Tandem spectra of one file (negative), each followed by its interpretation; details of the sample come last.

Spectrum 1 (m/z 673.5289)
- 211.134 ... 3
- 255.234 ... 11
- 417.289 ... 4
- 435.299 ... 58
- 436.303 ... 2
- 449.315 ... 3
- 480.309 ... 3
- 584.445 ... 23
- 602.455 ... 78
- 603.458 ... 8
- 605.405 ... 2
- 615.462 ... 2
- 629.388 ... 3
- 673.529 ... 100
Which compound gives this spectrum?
Best ion formula, uncertain: C37H74N2O6P-. Confidence 0.55. Energy setting: 35.
Fragment ions: 255.234 C16H31O2- | 417.289 C21H42N2O4P- | 435.299 C21H44N2O5P- | 449.315 C22H46N2O5P- | 584.445 C33H63NO5P- loss of C4H11NO | 602.455 C33H65NO6P- loss of C4H9N | 673.529 precursor

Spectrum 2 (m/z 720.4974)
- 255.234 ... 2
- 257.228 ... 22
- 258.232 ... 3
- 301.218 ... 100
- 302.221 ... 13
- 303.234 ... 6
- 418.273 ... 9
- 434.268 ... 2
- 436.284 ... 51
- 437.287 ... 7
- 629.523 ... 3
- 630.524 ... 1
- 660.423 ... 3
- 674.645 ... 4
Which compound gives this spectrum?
Tentatively the lipid PE O-36:6 (C41H72NO7P, [M-H]-). Confidence 0.50. Energy setting: 35.
Fragment ions: 257.228 C19H29- | 301.218 C20H29O2- | 303.234 C20H31O2- | 418.273 C21H41NO5P- | 436.284 C21H43NO6P-

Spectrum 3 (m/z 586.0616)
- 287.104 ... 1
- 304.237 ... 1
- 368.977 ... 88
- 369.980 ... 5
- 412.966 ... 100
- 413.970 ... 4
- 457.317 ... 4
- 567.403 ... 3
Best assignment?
Likely inorganic or metal-containing ion. Confidence 0.80. Energy setting: 35.

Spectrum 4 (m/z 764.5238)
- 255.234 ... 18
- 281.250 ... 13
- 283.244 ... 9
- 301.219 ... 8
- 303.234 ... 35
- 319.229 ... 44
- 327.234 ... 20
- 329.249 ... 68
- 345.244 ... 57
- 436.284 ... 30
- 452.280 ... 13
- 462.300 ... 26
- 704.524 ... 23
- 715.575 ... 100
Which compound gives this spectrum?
Composition C43H75NO8P-; not identified further. Class: Glycerophospholipids. Confidence 1.00. Energy setting: 35.
Fragment ions: 255.234 C16H31O2- | 281.250 C18H33O2- | 283.244 C21H31- | 319.229 C20H31O3- | 327.234 C22H31O2- | 329.249 C22H33O2- | 345.244 C22H33O3- | 436.284 C21H43NO6P- | 452.280 C21H43NO7P- | 462.300 C23H45NO6P-

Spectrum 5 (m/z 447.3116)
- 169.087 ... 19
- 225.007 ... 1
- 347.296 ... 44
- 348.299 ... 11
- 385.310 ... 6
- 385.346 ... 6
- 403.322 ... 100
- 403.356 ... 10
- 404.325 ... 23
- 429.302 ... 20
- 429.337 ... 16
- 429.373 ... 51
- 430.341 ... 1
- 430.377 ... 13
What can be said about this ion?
Best ion formula, uncertain: C27H43O5-. Confidence 0.87. Energy setting: 35.
Fragment ions: 169.087 C9H13O3- | 347.296 C23H39O2- loss of C4H4O3 | 385.310 C26H41O2- loss of CH2O3 | 403.322 C26H43O3- loss of CO2 | 429.302 C27H41O4- loss of H2O
Chance of each structure for C27H44O5 [M-H]-: 0.14 7beta,12alpha-Dihydroxy-3-oxo-5beta-cholestan-26-oic acid, CC(CCCC(C)C1CCC2C3C(O)CC4CC(=O)CCC4(C)C3CC(O)C12C)C(=O)O | 0.04 CC(C)CCCC(C)C1CCC2C(C(=O)O)C(C3(C)CCC(=O)CC3C(=O)O)CCC12C | 0.82 other

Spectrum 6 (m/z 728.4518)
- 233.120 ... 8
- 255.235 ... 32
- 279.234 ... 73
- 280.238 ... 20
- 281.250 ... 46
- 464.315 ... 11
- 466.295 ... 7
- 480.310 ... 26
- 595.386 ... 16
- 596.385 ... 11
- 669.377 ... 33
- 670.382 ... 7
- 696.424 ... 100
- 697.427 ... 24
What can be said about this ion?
Best ion formula, uncertain: C38H67NO10P-. Energy setting: 35.

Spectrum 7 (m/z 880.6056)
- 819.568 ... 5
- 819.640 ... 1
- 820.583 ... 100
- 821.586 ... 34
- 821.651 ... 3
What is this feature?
Best ion formula, uncertain: C49H87NO10P-. Energy setting: 35.

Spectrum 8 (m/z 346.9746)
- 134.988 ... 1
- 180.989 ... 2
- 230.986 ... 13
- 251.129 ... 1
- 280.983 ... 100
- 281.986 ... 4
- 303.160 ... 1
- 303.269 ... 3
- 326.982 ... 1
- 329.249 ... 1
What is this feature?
Likely inorganic or metal-containing ion. Confidence 0.80. Energy setting: 35.

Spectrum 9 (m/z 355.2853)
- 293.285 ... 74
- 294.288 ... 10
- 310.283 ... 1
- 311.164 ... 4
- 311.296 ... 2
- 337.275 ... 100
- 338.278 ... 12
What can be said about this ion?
[M-H]- of C21H40O4; a weak lead is Japanic acid, O=C(O)CCCCCCCCCCCCCCCCCCCC(=O)O or something close to it. Class: Fatty Acyls. Confidence 0.51. Energy setting: 35.
Fragment ions: 293.285 C20H37O- loss of CH2O3 | 337.275 C21H37O3- loss of H2O
Chance of each structure for C21H40O4 [M-H]-: 0.39 Japanic acid, O=C(O)CCCCCCCCCCCCCCCCCCCC(=O)O | 0.61 other

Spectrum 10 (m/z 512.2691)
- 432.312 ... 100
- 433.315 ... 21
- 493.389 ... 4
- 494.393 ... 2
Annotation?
[M-H]- of C26H43NO7S; a weak lead is Sulfoglycolithocholic acid, CC(CCC(=O)NCC(=O)O)C1CCC2C3CCC4CC(OS(=O)(=O)O)CCC4(C)C3CCC12C or something close to it. Confidence 0.64. Energy setting: 35.
Fragment ions: 432.312 C26H42NO4- loss of SO3
Chance of each structure for C26H43NO7S [M-H]-: 0.32 Sulfoglycolithocholic acid, CC(CCC(=O)NCC(=O)O)C1CCC2C3CCC4CC(OS(=O)(=O)O)CCC4(C)C3CCC12C | 0.68 other

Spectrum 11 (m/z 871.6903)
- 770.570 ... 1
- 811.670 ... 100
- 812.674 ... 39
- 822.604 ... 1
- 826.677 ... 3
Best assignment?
Probably SM 42:2;O2, C47H93N2O6P, as [M+CH3COO]-. Confidence 0.71. Energy setting: 35.
Fragment ions: 811.670 C47H92N2O6P- loss of C2H4O2

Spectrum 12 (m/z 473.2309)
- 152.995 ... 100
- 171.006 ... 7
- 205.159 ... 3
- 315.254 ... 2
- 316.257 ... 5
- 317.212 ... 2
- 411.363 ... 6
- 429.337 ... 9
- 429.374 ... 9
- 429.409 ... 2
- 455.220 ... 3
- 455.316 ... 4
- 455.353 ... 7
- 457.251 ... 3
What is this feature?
Best ion formula, uncertain: C23H38O8P-. Confidence 0.69. Energy setting: 35.
Fragment ions: 152.995 C3H6O5P- | 171.006 C3H8O6P-

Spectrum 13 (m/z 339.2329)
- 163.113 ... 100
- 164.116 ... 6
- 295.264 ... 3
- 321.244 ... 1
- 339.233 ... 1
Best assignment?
Ion C23H31O2-, likely [M-H]- of C23H32O2; structure open. Confidence 0.80. Energy setting: 35.
Fragment ions: 163.113 C11H15O- loss of C12H16O | 339.233 precursor
Chance of each structure for C23H32O2 [M-H]-: 0.32 2,2`-Methylenebis(6-tert-butyl-p-cresol), Cc1cc(Cc2cc(C)cc(C(C)(C)C)c2O)c(O)c(C(C)(C)C)c1 | 0.68 other

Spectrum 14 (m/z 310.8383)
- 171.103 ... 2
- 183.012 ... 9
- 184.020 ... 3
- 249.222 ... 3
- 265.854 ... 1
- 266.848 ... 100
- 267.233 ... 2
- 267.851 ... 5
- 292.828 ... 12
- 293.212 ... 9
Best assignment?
Likely inorganic or metal-containing ion. Confidence 0.80. Energy setting: 35.

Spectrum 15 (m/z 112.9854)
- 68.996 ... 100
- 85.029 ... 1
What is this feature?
Likely Trifluoroacetic acid, O=C(O)C(F)(F)F (C2HF3O2, [M-H]-). Class: Carboxylic acids and derivatives. Confidence 0.82. Energy setting: 35.
Fragment ions: 68.996 CF3- loss of CO2
Chance of each structure for C2HF3O2 [M-H]-: 0.82 Trifluoroacetic acid, O=C(O)C(F)(F)F | 0.18 other

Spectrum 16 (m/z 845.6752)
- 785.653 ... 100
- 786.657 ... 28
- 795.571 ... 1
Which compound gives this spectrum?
Tentatively the lipid SM 41:1;O2 (C46H93N2O6P, [M+HCOO]-). Confidence 0.65. Energy setting: 35.
Fragment ions: 785.653 C45H90N2O6P- loss of C2H4O2

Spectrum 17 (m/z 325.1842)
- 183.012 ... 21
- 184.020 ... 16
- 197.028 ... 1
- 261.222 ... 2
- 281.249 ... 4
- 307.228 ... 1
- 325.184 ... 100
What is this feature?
Ion C18H29O3S-, likely [M-H]- of C18H30O3S; structure open. Confidence 0.76. Energy setting: 35.
Fragment ions: 183.012 C8H7O3S- loss of C10H22 | 184.020 C8H8O3S-• | 197.028 C9H9O3S- loss of C9H20 | 261.222 C18H29O- loss of O2S | 325.184 precursor
Chance of each structure for C18H30O3S [M-H]-: 0.13 Dodecylbenzenesulfonic acid, CCCCCCCCCCCCc1ccc(S(=O)(=O)O)cc1 | 0.05 4-dodecan-3-ylbenzenesulfonic acid, CCCCCCCCCC(CC)c1ccc(S(=O)(=O)O)cc1 | 0.82 other

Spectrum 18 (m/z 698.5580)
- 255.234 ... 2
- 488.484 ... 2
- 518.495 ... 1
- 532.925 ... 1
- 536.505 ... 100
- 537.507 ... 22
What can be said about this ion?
Ion C40H76NO8-, likely [M-H]- of C40H77NO8; structure open. Class: Sphingolipids. Confidence 0.93. Energy setting: 35.
Fragment ions: 536.505 C34H66NO3- loss of C6H10O5

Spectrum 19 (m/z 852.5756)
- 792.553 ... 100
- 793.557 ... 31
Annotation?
Tentatively the lipid PE 40:5 (C45H80NO8P, [M+CH3COO]-). Confidence 0.65. Energy setting: 35.
Fragment ions: 792.553 C45H79NO8P- loss of C2H4O2

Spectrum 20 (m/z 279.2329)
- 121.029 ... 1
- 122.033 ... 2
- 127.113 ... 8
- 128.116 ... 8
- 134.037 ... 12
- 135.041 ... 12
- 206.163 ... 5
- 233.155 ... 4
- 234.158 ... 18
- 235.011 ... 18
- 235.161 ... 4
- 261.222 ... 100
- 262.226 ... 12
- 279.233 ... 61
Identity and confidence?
Best ion formula, uncertain: C18H31O2-. Confidence 0.81. Energy setting: 35.
Fragment ions: 127.113 C8H15O- loss of C10H16O | 261.222 C18H29O- loss of H2O | 279.233 precursor

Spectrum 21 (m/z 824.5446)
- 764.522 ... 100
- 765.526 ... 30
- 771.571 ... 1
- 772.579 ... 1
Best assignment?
Probably PE O-38:6;O, C43H76NO8P, as [M+CH3COO]-. Confidence 0.72. Energy setting: 35.
Fragment ions: 764.522 C43H75NO8P- loss of C2H4O2

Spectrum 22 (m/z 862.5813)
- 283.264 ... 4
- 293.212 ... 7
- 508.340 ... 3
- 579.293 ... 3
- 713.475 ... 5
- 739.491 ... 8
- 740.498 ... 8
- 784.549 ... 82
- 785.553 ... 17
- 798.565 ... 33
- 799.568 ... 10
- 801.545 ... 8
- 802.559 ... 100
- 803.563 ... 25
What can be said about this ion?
Best ion formula, uncertain: C45H85NO12P-. Confidence 0.57. Energy setting: 35.
Fragment ions: 283.264 C18H35O2- | 293.212 C18H29O3- | 713.475 C39H70O9P- loss of C6H15NO3 | 784.549 C43H79NO9P- loss of C2H6O3 | 798.565 C44H81NO9P- loss of CH2O2 + H2O | 802.559 C43H81NO10P- loss of C2H4O2

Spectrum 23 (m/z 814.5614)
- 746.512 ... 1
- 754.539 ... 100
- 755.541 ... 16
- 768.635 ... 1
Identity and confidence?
Best ion formula, uncertain: C44H81NO10P-. Energy setting: 35.
Fragment ions: 754.539 C42H77NO8P- loss of C2H4O2

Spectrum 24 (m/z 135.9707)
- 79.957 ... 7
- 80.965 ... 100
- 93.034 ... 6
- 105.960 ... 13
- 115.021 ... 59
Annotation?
Best ion formula, uncertain: C2H2NO4S-. Confidence 0.72. Energy setting: 35.
Fragment ions: 80.965 HO3S- loss of C2HNO | 105.960 CNO3S- loss of CH2O
Chance of each structure for C2H3NO4S [M-H]-: 0.09 isocyanatomethanesulfonic acid, O=C=NCS(=O)(=O)O | 0.05 cyanomethyl hydrogen sulfate, N#CCOS(=O)(=O)O | 0.04 cyanatomethanesulfonic acid, N#COCS(=O)(=O)O | 0.04 methoxy azanylidynemethanesulfonate, COOS(=O)(=O)C#N | 0.78 other

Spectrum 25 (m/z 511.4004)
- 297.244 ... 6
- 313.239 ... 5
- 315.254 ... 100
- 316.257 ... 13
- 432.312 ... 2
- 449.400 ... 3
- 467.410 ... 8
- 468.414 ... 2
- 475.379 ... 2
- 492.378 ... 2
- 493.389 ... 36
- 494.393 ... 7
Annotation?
Best ion formula, uncertain: C30H55O6-. Confidence 0.69. Energy setting: 35.
Fragment ions: 297.244 C18H33O3- | 313.239 C18H33O4- loss of C12H22O2 | 315.254 C18H35O4- loss of C12H20O2 | 467.410 C29H55O4- loss of CO2 | 493.389 C30H53O5- loss of H2O

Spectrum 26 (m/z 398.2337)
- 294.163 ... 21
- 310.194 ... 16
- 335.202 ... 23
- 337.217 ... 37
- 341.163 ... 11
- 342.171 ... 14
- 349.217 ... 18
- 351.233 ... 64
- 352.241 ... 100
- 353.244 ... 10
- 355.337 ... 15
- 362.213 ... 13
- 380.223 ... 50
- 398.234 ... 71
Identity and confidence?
Ion C24H32NO4-, likely [M-H]- of C24H33NO4; structure open. Energy setting: 35.

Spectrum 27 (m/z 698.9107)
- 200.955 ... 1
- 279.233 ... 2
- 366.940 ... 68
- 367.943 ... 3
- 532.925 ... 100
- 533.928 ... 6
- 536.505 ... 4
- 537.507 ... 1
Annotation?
Likely inorganic or metal-containing ion. Confidence 0.80. Energy setting: 35.

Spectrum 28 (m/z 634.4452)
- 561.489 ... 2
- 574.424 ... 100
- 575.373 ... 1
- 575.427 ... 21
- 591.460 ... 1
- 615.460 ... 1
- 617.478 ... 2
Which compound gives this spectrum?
Best ion formula, uncertain: C33H65NO8P-. Confidence 0.65. Energy setting: 35.
Fragment ions: 574.424 C31H61NO6P- loss of C2H4O2

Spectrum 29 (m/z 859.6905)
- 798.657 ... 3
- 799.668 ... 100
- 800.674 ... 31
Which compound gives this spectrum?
Best ion formula, uncertain: C48H96N2O8P-. Confidence 0.78. Energy setting: 35.
Fragment ions: 799.668 C46H92N2O6P- loss of C2H4O2
